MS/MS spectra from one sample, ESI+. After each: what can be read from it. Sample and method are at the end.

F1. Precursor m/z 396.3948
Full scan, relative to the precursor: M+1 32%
  59.0612/999 "C2H7N2+"
  70.0658/147 "C4H8N+"
  81.0707/58 "C6H9+"
  84.0815/93 "C5H10N+"
  110.0717/70 "C5H8N3+"
  119.0858/172 "C9H11+"
  123.1171/132 "C9H15+"
  143.0943/96
  145.0499/68
  202.1077/134
Interpretation: Tentative composition C24H50N3O+. This ion alone may not settle the call. (p = 0.86). Observed at 3.3 min. Energy setting: 35.

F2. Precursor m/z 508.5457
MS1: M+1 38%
  57.0707/85 "C4H9+"
  70.0659/23 "C4H8N+"
  71.0863/54 "C5H11+"
  84.0815/28 "C5H10N+"
  85.1019/40 "C6H13+"
  110.0716/22
  202.1074/22
  256.2638/128 "C16H34NO+"
  284.2952/136 "C18H38NO+"
  508.5457/999 "C34H70NO+ precursor"
Interpretation: Likely formula C34H69NO ([M+H]+, ion C34H70NO+). (p = 0.75). Observed at 3.3 min. Energy setting: 35.

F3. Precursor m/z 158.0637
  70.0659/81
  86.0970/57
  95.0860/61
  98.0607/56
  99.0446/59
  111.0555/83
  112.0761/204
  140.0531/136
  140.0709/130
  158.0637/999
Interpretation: Losses from the precursor: H2O to 140.0531. By mass alone: 112.0761 C6H10NO+, 98.0607 C5H8NO+, 95.0860 C7H11+, 86.0970 C5H12N+, 70.0659 C4H8N+. The spectrum may be mixed. Observed at 3.3 min. Energy setting: 35.

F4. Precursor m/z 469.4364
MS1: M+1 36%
  70.0659/39
  84.0815/34
  86.0971/944 "C5H12N+"
  102.0919/38
  123.1170/32
  132.1022/999 "C6H14NO2+"
  202.1074/61
  311.2943/59
  368.3530/62 "C23H46NO2+"
  369.3561/50
Interpretation: Tentative composition C28H57N2O3+. Likely class: Carboxylic acids and derivatives. (p = 0.87). Observed at 3.3 min. Energy setting: 35.

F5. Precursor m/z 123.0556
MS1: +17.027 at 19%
  63.9770/16
  80.0502/169 "C5H6N+ loss of HNCO"
  81.0706/41
  95.0610/20 "C5H7N2+ loss of CO"
  96.0449/56 "C5H6NO+ loss of HCN"
  97.1331/12
  105.0372/19
  123.0556/999 "C6H7N2O+ precursor"
Interpretation: [M+H]+ of C6H6N2O; a weak lead is Nicotinamide, NC(=O)c1cccnc1 or something close to it. Likely class: Pyridines and derivatives. (p = 0.60). Observed at 3.3 min. Energy setting: 35.
Ranked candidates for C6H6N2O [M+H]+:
  Nicotinamide, NC(=O)c1cccnc1 (0.45)
  Isonicotinamide, NC(=O)c1ccncc1 (0.04)
  something else (0.51)

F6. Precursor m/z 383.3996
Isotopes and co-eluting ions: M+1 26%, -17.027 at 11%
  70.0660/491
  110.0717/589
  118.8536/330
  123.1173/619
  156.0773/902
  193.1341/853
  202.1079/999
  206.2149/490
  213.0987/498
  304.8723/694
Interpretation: Tentative composition C24H51N2O+. This ion alone may not settle the call. Some main peaks are unassigned, so the spectrum may be mixed. Observed at 3.3 min. Energy setting: 35.

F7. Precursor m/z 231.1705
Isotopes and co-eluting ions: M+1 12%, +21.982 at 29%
  70.0659/253 "C4H8N+"
  71.0693/76
  72.0815/539 "C4H10N+"
  84.0451/62 "C4H6NO+"
  86.0971/999 "C5H12N+"
  115.0871/54 "C5H11N2O+"
  120.0656/85 "C4H10NO3+"
  132.1023/61 "C6H14NO2+ loss of C5H9NO"
  159.0767/86 "C6H11N2O3+ loss of C5H12"
  184.1084/130
Interpretation: [M+H]+ of C11H22N2O3; a weak lead is ValylIsoleucine, CCC(C)C(NC(=O)C(N)C(C)C)C(=O)O or something close to it. Likely class: Carboxylic acids and derivatives. (p = 0.50). Observed at 3.3 min. Energy setting: 35.

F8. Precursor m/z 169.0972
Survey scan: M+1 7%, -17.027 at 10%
  70.0659/363 "C4H8N+ loss of C4H5NO2"
  93.0704/54 "C7H9+ loss of CH4N2O2"
  98.0606/96 "C5H8NO+ loss of C3H5NO"
  107.0860/51
  125.0965/39
  135.0809/60
  141.1021/53 "C7H13N2O+ loss of CO"
  151.0869/116 "C8H11N2O+ loss of H2O"
  152.0708/125 "C8H10NO2+ loss of NH3"
  169.0974/999 "C8H13N2O2+ precursor"
Interpretation: Tentatively Cyclo(-Ala-Pro), CC1N=C(O)C2CCCN2C1=O (C8H12N2O2, [M+H]+). (p = 0.63). Observed at 3.3 min. Energy setting: 35.
Ranked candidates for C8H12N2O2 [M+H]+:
  Cyclo(-Ala-Pro), CC1N=C(O)C2CCCN2C1=O (0.63)
  N-prop-2-enoylpyrrolidine-2-carboxamide, C=CC(=O)NC(=O)C1CCCN1 (0.04)
  something else (0.33)

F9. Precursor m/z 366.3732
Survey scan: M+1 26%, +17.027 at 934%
  69.0707/841 "C5H9+"
  81.0706/642 "C6H9+"
  83.0862/935 "C6H11+"
  95.0861/691 "C7H11+"
  97.1017/999 "C7H13+"
  110.0718/916
  111.1173/557 "C8H15+"
  166.0616/545
  251.1506/775
  366.3741/739 "C24H48NO+ precursor"
Interpretation: Tentatively the lipid FA 24:1 amide (C24H47NO, [M+H]+). (p = 0.59). Observed at 3.3 min. Energy setting: 35.

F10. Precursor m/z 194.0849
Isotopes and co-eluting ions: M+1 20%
  70.0660/202 "C4H8N+"
  72.0815/547 "C4H10N+"
  98.0607/110 "C5H8NO+ loss of C2H8O2S"
  119.0860/97
  123.0114/270 "C3H7O3S+ loss of C4H9N"
  125.0713/202
  133.1014/105
  135.0442/407
  175.1484/124
  194.0848/999 "C7H16NO3S+ precursor"
Interpretation: Tentative composition C7H16NO3S+. This spectrum alone may not be enough to confirm it. (p = 0.73). Observed at 3.3 min. Energy setting: 35.
Ranked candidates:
  C=C[N+](C)(C)CCCS(=O)(=O)O as [M]+ (in silico) (0.10)
  3-[2-hydroxypropyl(methyl)amino]propane-1-sulfonic acid, CC(O)CN(C)CCCS(=O)(=O)O as [M+H-H2O]+ (0.05)
  C[N+](C)(CCO)CCCS(=O)(=O)[O-] as [M+H-H2O]+ (0.04)
  something else (0.81)

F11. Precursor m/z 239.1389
  89.0603/155
  95.0861/150 "C7H11+"
  110.0718/486
  122.0716/277
  136.0760/224 "C8H10NO+"
  165.1389/171 "C10H17N2+ loss of C2H2O3"
  193.1339/999 "C11H17N2O+ loss of CH2O2"
  212.1285/130 "C11H18NO3+ loss of HCN"
  221.1286/149 "C12H17N2O2+ loss of H2O"
  239.1390/617 "C12H19N2O3+ precursor"
Interpretation: Tentative composition C12H19N2O3+. (p = 0.79) The spectrum may be mixed. Observed at 3.3 min. Energy setting: 35.

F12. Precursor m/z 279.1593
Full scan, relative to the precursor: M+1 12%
  57.0707/101 "C4H9+"
  58.0660/23
  70.0659/31
  81.0706/29
  95.0861/22
  123.1172/32
  149.0235/999 "C8H5O3+"
  150.0269/35
  171.1254/37
  202.1074/23
Interpretation: Likely formula C16H22O4 ([M+H]+, ion C16H23O4+). Likely class: Benzene and substituted derivatives. (p = 0.98). Observed at 3.3 min. Energy setting: 35.
Ranked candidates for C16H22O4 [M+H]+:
  Dibutyl phthalate, CCCCOC(=O)c1ccccc1C(=O)OCCCC (0.30)
  Diisobutyl phthalate, CC(C)COC(=O)c1ccccc1C(=O)OCC(C)C (0.08)
  something else (0.62)

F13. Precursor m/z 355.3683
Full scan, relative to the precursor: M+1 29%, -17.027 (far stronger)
  69.0707/482 "C5H9+"
  81.0706/368 "C6H9+"
  83.0862/499 "C6H11+"
  88.0763/377 "C4H10NO+"
  95.0861/318 "C7H11+"
  97.1017/426 "C7H13+"
  123.1172/318 "C9H15+"
  202.1075/323
  321.3163/298
  338.3422/999 "C22H44NO+ loss of NH3"
Interpretation: Tentatively the lipid FA 22:1 amide (C22H43NO, [M+NH4]+). (p = 0.82). Observed at 3.3 min. Energy setting: 35.

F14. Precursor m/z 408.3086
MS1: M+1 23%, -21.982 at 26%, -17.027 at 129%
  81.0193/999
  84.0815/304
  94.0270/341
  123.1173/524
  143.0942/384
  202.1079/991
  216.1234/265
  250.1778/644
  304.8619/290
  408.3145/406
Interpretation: By mass alone: 123.1173 C9H15+, 84.0815 C5H10N+. Observed at 3.3 min. Energy setting: 35.

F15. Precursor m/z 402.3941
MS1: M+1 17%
  70.0659/44 "C4H8N+"
  88.0763/109 "C4H10NO+"
  102.0919/79 "C5H12NO+"
  129.0185/108
  157.0134/38
  185.0810/48
  340.3576/599 "C22H46NO+ loss of C2H6O2"
  341.3613/49
  384.3845/48 "C24H50NO2+ loss of H2O"
  402.3944/999 "C24H52NO3+ precursor"
Interpretation: [M+H]+ of C24H51NO3; a weak lead is 2-[2-(2-hydroxyethoxy)ethyl-octadecylamino]ethanol, CCCCCCCCCCCCCCCCCCN(CCO)CCOCCO or something close to it. Likely class: Organonitrogen compounds. (p = 0.51). Observed at 3.3 min. Energy setting: 35.
Ranked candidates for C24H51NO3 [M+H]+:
  2-[2-(2-hydroxyethoxy)ethyl-octadecylamino]ethanol, CCCCCCCCCCCCCCCCCCN(CCO)CCOCCO (0.36)
  something else (0.64)

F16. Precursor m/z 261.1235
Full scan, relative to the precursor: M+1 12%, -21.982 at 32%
  70.0659/581 "C4H8N+"
  86.0970/618 "C5H12N+"
  107.0496/312 "C7H7O+"
  136.0759/890 "C8H10NO+"
  147.0764/199 "C5H11N2O3+"
  155.0816/255 "C7H11N2O2+"
  159.0920/178 "C10H11N2+"
  200.2013/315
  245.0922/269 "C13H13N2O3+ loss of CH4"
  261.1234/999 "C14H17N2O3+ precursor"
Interpretation: [M+H]+ of C14H16N2O3; a weak lead is cyclo(tyrosyl-prolyl), O=C1NC(Cc2ccc(O)cc2)C(=O)N2CCCC12 or something close to it. Likely class: Carboxylic acids and derivatives. (p = 0.65). Observed at 3.3 min. Energy setting: 35.
Ranked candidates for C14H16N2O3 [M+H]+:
  cyclo(tyrosyl-prolyl), O=C1NC(Cc2ccc(O)cc2)C(=O)N2CCCC12 (0.65)
  O=C1NC2CCCN(C2=O)C1Cc1ccc(O)cc1 (0.04)
  something else (0.31)

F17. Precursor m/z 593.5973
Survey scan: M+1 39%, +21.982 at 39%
  69.0707/50 "C5H9+"
  81.0706/59 "C6H9+"
  83.0863/81 "C6H11+"
  97.1019/65 "C7H13+"
  256.2637/999 "C16H34NO+"
  257.2669/71
  303.3046/72
  310.3105/244
  321.3154/47 "C22H41O+"
  338.3422/135 "C22H44NO+"
Interpretation: Tentative composition C38H77N2O2+. (p = 0.65). Observed at 3.3 min. Energy setting: 35.

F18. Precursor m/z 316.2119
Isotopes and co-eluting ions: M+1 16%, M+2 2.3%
  62.0608/46 "C2H8NO+"
  81.0706/76 "C6H9+"
  84.0814/57 "C5H10N+"
  102.0919/948 "C5H12NO+"
  115.0393/90 "C5H7O3+"
  123.1172/297 "C9H15+"
  159.0654/204 "C7H11O4+"
  176.0920/200 "C7H14NO4+"
  216.1233/820 "C10H18NO4+"
  316.2120/999 "C16H30NO5+ precursor"
Interpretation: Tentatively COC(=O)CCC(=O)OCCN1C(C)(C)CC(O)CC1(C)C (C16H29NO5, [M+H]+). Likely class: Fatty Acyls. (p = 0.62). Observed at 3.3 min. Energy setting: 35.
Ranked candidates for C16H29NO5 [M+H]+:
  COC(=O)CCC(=O)OCCN1C(C)(C)CC(O)CC1(C)C (0.62)
  C=C(CC(=O)OC)OOCCN1C(C)(C)CC(O)CC1(C)C (0.07)
  COC(=O)CCC(=O)OCCN1C(C)(C)CCC(O)C1(C)C (0.05)
  something else (0.26)

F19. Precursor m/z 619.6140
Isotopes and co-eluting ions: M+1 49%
  69.0707/517 "C5H9+"
  81.0706/402 "C6H9+"
  83.0862/520 "C6H11+"
  95.0861/486 "C7H11+"
  97.1017/635 "C7H13+"
  135.1171/408 "C10H15+"
  247.2424/377 "C18H31+"
  282.2794/999 "C18H36NO+"
  321.3152/398
  338.3419/840 "C22H44NO+"
Interpretation: Tentative composition C40H79N2O2+. (p = 0.59). Observed at 3.4 min. Energy setting: 35.

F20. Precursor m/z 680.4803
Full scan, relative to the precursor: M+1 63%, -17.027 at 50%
  57.0707/100 "C4H9+ (*C(C)(C)C)"
  327.0784/306 "C18H16O4P+"
  383.1411/521 "C22H24O4P+"
  439.2038/729 "C26H32O4P+"
  440.2069/90
  495.2664/999 "C30H40O4P+"
  496.2695/149
  551.3289/377 "C34H48O4P+"
  552.3314/71
  607.3917/190 "C38H56O4P+ loss of C4H11N"
Interpretation: Likely Tris(2,4-di-tert-butylphenyl)phosphate, CC(C)(C)c1ccc(OP(=O)(Oc2ccc(C(C)(C)C)cc2C(C)(C)C)Oc2ccc(C(C)(C)C)cc2C(C)(C)C)c(C(C)(C)C)c1 (C42H63O4P, [M+NH4]+). Likely class: Organic phosphoric acids and derivatives. (p = 0.84). Observed at 3.4 min. Energy setting: 35.
Ranked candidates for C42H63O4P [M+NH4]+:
  Tris(2,4-di-tert-butylphenyl)phosphate, CC(C)(C)c1ccc(OP(=O)(Oc2ccc(C(C)(C)C)cc2C(C)(C)C)Oc2ccc(C(C)(C)C)cc2C(C)(C)C)c(C(C)(C)C)c1 (0.84)
  something else (0.16)

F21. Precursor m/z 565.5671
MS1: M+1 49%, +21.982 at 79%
  256.2646/71 "C16H34NO+"
  281.2960/151 "C18H37N2+"
  282.2794/999 "C18H36NO+"
  283.2827/88
  284.2951/315 "C18H38NO+"
  299.3059/125 "C18H39N2O+"
  309.3263/182
  310.3107/838 "C20H40NO+"
  311.3141/105
  327.3375/144 "C20H43N2O+"
Interpretation: [M+H]+ of C36H72N2O2; probably N-[2-(hexadecanoylamino)ethyl]octadecanamide, CCCCCCCCCCCCCCCCCC(=O)NCCNC(=O)CCCCCCCCCCCCCCC or a near isomer. (p = 0.72). Observed at 3.4 min. Energy setting: 35.
Ranked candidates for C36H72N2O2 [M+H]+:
  N-[2-(hexadecanoylamino)ethyl]octadecanamide, CCCCCCCCCCCCCCCCCC(=O)NCCNC(=O)CCCCCCCCCCCCCCC (0.72)
  something else (0.28)

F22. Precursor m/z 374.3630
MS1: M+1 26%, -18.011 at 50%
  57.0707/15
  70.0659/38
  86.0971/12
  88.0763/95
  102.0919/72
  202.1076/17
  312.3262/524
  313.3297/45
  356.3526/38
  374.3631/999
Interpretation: The ion is C22H48NO3+. Observed at 3.4 min. Energy setting: 35.

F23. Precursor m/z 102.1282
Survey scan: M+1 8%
  58.0660/51 "C3H8N+ loss of C3H8"
  72.0815/27 "C4H10N+ loss of C2H6"
  74.0972/156 "C4H12N+ loss of C2H4"
  84.0451/7
  102.1282/999 "C6H16N+ precursor"
Interpretation: Tentatively Triethylamine, CCN(CC)CC (C6H15N, [M+H]+). Likely class: Organonitrogen compounds. (p = 0.55). Observed at 3.4 min. Energy setting: 35.
Ranked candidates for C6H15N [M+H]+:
  Triethylamine, CCN(CC)CC (0.55)
  something else (0.45)

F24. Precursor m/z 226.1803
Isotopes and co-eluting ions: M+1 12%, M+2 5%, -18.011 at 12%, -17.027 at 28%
  81.0706/801 "C6H9+"
  93.0705/492 "C7H9+"
  95.0861/879 "C7H11+"
  107.0860/656 "C8H11+"
  110.0717/999
  131.0858/555 "C10H11+ loss of C3H13NO2"
  156.0771/527
  163.1483/406 "C12H19+ loss of CH5NO2"
  173.1327/963 "C13H17+ loss of 2 H2O + NH3"
  226.1802/538 "C13H24NO2+ precursor"
Interpretation: The ion is C13H24NO2+. (p = 0.99). Observed at 3.4 min. Energy setting: 35.

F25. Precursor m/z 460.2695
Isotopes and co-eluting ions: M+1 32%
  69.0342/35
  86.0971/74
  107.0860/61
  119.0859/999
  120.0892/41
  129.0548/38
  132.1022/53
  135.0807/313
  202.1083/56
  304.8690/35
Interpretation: Candidate ion formulas, none certain: C26H38NO6+ (score 0.88, explains 86%). Under C26H38NO6+: assigned ions: 202.1083 C9H16NO4+, 135.0807 C9H11O+, 132.1022 C6H14NO2+, 119.0859 C9H11+, 107.0860 C8H11+, 86.0971 C5H12N+. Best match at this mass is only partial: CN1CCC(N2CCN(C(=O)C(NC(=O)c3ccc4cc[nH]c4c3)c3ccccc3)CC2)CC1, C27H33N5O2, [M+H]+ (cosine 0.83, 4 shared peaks). Observed at 3.4 min. Energy setting: 35.

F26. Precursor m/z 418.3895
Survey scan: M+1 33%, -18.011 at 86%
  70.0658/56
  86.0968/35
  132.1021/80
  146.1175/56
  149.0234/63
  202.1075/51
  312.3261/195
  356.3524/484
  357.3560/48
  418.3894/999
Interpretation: Tentative composition C24H52NO4+. Observed at 3.4 min. Energy setting: 35.

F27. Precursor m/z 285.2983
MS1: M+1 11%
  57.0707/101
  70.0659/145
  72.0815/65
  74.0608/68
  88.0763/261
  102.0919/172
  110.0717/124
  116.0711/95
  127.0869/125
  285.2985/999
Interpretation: By mass alone: 74.0608 C3H8NO+, 72.0815 C4H10N+, 70.0659 C4H8N+. Observed at 3.4 min. Energy setting: 35.

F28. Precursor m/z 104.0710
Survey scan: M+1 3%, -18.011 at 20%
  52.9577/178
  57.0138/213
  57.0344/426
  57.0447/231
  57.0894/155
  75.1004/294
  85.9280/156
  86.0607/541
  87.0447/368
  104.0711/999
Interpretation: Likely formula C4H9NO2 ([M+H]+, ion C4H10NO2+). Observed at 3.4 min. Energy setting: 35.

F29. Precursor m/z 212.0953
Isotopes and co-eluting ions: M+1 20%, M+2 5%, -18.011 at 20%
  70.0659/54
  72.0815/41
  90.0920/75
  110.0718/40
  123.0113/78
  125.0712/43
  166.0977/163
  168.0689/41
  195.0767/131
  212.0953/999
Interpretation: Tentative composition C7H18NO4S+. Observed at 3.4 min. Energy setting: 35.

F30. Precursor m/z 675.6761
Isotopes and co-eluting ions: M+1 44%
  57.0707/229 "C4H9+"
  69.0707/391 "C5H9+"
  81.0706/232 "C6H9+"
  83.0862/421 "C6H11+"
  95.0861/272 "C7H11+"
  97.1017/393 "C7H13+"
  135.1171/245 "C10H15+"
  303.3050/341 "C22H39+"
  321.3155/430 "C22H41O+"
  338.3419/999
Interpretation: The ion is C44H87N2O2+. Likely class: Fatty Acyls. (p = 0.99). Observed at 3.4 min. Energy setting: 35.

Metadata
Source: Bacteroides thetaiotaomicron
Instrument: Thermo Q-Exactive HF
This injection: material: microbial cells; method: HILIC-HRMS; time: 24 h; strain: ATCC 29148; treatment: 13C-labelled inulin tracer; sample source: Bacteroides thetaiotaomicron cells
Title: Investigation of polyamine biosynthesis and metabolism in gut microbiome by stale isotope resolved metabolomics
